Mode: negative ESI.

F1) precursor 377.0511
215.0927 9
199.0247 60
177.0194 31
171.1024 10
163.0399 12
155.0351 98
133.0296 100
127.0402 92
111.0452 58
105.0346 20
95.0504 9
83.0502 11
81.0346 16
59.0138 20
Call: Peaks explained: 199.0247 C8H7O6-, 155.0351 C7H7O4-, 133.0296 C8H5O2-, 127.0402 C6H7O3-. Tentative composition C17H13O10-. (p = 0.83). Energy setting: 27.5.

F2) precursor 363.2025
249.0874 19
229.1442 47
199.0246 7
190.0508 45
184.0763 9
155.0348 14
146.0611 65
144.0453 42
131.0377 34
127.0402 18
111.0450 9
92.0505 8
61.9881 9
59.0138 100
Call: Fragments with one fitting formula: 144.0453 C9H6NO-, 127.0402 C6H7O3-, 59.0138 C2H3O2-. Energy setting: 27.5.

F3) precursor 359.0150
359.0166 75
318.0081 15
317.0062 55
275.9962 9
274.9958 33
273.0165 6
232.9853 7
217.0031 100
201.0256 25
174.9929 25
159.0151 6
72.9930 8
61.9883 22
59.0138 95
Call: Fragments with one fitting formula: 72.9930 C2HO3-, 59.0138 C2H3O2-. Energy setting: 27.5.

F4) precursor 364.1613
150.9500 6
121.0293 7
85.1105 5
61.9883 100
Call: Tentative composition C15H26NO9-. (p = 0.71). Energy setting: 27.5.

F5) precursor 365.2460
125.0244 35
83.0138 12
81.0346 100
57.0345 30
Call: Formula candidates: C18H38O5P- (score 0.77, explains 70%). If right, neutral C18H39O5P, [M-H]-. If C18H38O5P-: assigned ions: 83.0138 C4H3O2-, 81.0346 C5H5O-, 57.0345 C3H5O-. Energy setting: 27.5.

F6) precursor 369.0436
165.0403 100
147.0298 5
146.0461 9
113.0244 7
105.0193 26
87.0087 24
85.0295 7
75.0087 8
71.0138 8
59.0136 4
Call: Fragments with one fitting formula: 146.0461 C5H8NO4-, 105.0193 C3H5O4-, 87.0087 C3H3O3-. Energy setting: 27.5.

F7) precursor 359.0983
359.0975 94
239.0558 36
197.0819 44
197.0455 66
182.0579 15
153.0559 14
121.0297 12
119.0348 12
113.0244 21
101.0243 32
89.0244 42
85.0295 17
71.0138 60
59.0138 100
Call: Mass differences fit C6H10O5 to 197.0455. Tentatively COc1cc(C(=O)OCC2OC(O)C(O)C(O)C2O)cc(OC)c1O or a related isomer (C15H20O10, [M-H]-). Likely class: Tannins. (p = 0.64). Energy setting: 27.5.
Possible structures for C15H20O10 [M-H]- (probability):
- 0.64 COc1cc(C(=O)OCC2OC(O)C(O)C(O)C2O)cc(OC)c1O
- 0.36 none of these

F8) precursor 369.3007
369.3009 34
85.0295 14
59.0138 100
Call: Fragments: 85.0295 C4H5O2-, 59.0138 C2H3O2-. Tentatively the lipid FA 22:1;O2 (C22H42O4, [M-H]-). (p = 0.86). Energy setting: 27.5.

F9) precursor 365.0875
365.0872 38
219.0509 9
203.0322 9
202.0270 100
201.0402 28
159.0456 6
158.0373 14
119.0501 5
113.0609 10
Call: Tentatively O=C(O)c1cc(OC2OC(CO)C(O)C(O)C2O)c2ccccc2c1O or a related isomer (C17H18O9, [M-H]-). (p = 0.67). Energy setting: 27.5.
Possible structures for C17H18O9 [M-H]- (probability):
- 0.37 O=C(O)c1cc(OC2OC(CO)C(O)C(O)C2O)c2ccccc2c1O
- 0.63 none of these

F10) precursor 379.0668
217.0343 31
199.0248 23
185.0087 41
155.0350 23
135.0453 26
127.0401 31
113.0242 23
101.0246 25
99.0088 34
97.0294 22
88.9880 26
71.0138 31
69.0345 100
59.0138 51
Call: Tentative composition C17H15O10-. (p = 0.83). Energy setting: 27.5.

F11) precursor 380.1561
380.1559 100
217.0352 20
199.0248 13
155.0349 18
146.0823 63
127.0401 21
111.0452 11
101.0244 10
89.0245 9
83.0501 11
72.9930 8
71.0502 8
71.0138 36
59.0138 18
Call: Tentatively CC(C)(COC1OC(CO)C(O)C(O)C1O)C(O)C(=O)NCCC(=O)O or a related isomer (C15H27NO10, [M-H]-). Likely class: Fatty Acyls. (p = 0.66). Energy setting: 27.5.
Possible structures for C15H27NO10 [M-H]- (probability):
- 0.66 CC(C)(COC1OC(CO)C(O)C(O)C1O)C(O)C(=O)NCCC(=O)O
- 0.34 none of these

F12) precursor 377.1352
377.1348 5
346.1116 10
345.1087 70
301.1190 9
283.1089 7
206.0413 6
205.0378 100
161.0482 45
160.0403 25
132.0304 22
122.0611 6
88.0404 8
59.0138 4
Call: Mass differences fit CH4O to 345.1087. Likely formula C18H22N2O7 ([M-H]-, ion C18H21N2O7-). (p = 0.74). Energy setting: 27.5.

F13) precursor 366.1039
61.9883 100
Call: Formula candidates: C13H20NO11- (score 0.87, explains 84%). Energy setting: 27.5.

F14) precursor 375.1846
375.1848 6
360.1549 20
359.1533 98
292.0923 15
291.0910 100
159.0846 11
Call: Formula candidates: C20H28N2O3P- (score 0.53, explains 56%); C21H28ClN2O2- (score 0.15, explains 56%). If right, neutral C20H29N2O3P, [M-H]-. Energy setting: 27.5.

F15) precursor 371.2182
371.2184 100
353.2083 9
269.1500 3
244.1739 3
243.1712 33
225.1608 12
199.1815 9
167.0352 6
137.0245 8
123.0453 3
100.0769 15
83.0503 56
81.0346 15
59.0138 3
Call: Mass differences fit H2O to 353.2083, C6H10O4 to 225.1608. Main product ions: 353.2083 C18H29N2O5-, 243.1712 C12H23N2O3-, 225.1608 C12H21N2O2-, 100.0769 C5H10NO-, 83.0503 C5H7O-, 81.0346 C5H5O-. Tentatively O=C(O)CCCCC(=O)NCCCCCCNC(=O)CCCCC(=O)O (C18H32N2O6, [M-H]-). (p = 0.59). Energy setting: 27.5.
Possible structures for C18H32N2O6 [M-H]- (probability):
- 0.59 O=C(O)CCCCC(=O)NCCCCCCNC(=O)CCCCC(=O)O
- 0.41 none of these

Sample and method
Study organism: Saraca dives
Instrument: Q Exactive
Project: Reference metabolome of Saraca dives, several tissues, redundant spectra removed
